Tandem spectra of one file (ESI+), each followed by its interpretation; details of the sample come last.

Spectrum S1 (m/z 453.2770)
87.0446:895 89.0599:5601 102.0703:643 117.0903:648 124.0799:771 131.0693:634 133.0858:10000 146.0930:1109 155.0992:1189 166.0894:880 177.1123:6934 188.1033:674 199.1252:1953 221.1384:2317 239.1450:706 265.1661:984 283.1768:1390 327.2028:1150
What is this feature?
Low-mass fragments fit 89.0599 C4H9O2+, 87.0446 C4H7O2+. Retention 3.7 min.

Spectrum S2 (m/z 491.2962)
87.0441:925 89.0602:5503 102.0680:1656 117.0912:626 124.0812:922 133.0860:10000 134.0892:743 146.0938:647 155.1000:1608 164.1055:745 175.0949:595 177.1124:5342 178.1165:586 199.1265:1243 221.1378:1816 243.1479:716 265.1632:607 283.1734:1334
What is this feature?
Low-mass fragments fit 89.0602 C4H9O2+, 87.0441 C4H7O2+. Retention 3.8 min.

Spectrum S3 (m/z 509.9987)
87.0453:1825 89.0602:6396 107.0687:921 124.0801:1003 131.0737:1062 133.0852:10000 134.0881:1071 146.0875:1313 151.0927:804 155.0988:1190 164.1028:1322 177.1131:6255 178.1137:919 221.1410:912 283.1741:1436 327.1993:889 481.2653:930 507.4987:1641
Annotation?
Low-mass fragments fit 107.0687 C4H11O3+, 89.0602 C4H9O2+, 87.0453 C4H7O2+. Retention 4.1 min.

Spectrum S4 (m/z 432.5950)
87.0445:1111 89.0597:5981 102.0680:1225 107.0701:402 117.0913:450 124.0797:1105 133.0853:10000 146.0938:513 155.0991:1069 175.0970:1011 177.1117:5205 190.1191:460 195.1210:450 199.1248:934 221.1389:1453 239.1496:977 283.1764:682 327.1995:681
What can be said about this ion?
Low-mass fragments fit 89.0597 C4H9O2+, 87.0445 C4H7O2+. Retention 3.7 min.

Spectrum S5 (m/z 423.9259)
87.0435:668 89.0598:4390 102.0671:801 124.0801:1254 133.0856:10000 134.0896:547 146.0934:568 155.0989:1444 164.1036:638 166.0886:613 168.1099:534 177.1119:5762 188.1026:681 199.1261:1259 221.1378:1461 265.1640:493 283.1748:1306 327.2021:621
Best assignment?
Low-mass fragments fit 89.0598 C4H9O2+, 87.0435 C4H7O2+. Retention 3.7 min.

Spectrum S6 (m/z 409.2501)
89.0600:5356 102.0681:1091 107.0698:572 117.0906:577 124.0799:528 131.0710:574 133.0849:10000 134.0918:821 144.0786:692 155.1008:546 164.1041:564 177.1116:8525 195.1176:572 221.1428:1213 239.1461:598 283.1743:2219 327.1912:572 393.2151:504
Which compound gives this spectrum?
Low-mass fragments fit 107.0698 C4H11O3+, 89.0600 C4H9O2+. Retention 3.6 min.

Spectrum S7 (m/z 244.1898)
95.1073:334 97.0676:375 108.0942:251 114.0946:327 121.0891:296 123.1196:368 139.0735:319 142.1227:492[C8H16NO+ (loss of C5H10O2)] 163.1475:514[C12H19+ (loss of CH7NO3)] 180.1723:1479 181.1592:649[C12H21O+ (loss of CH5NO2)] 198.1788:218 209.1578:338 216.0057:210 219.1645:372 226.1808:10000[C13H24NO2+ (loss of H2O)] 227.1816:1317 233.0663:251
Which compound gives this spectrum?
Composition C13H26NO3+; not identified further. A better scan would help confirm this. Confidence 0.91. Retention 4.1 min.

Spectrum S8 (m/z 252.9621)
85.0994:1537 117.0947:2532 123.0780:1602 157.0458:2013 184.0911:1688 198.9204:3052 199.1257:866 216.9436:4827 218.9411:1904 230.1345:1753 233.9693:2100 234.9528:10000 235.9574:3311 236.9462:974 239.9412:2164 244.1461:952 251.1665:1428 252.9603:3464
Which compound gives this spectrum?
Likely inorganic or metal-containing ion. A better scan would help confirm this. Confidence 0.78. Retention 4.1 min.

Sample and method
Organism: Homo sapiens
Acquired on: maXis
Study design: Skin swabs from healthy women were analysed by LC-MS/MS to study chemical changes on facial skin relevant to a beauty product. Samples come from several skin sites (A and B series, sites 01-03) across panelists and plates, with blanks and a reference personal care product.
Run details: extract: ethanol-water 1:1; material: facial skin swab; clinical group: healthy; method: C18 reverse phase, ESI positive, maXis
Data set: Shiseido skin samples
Accession: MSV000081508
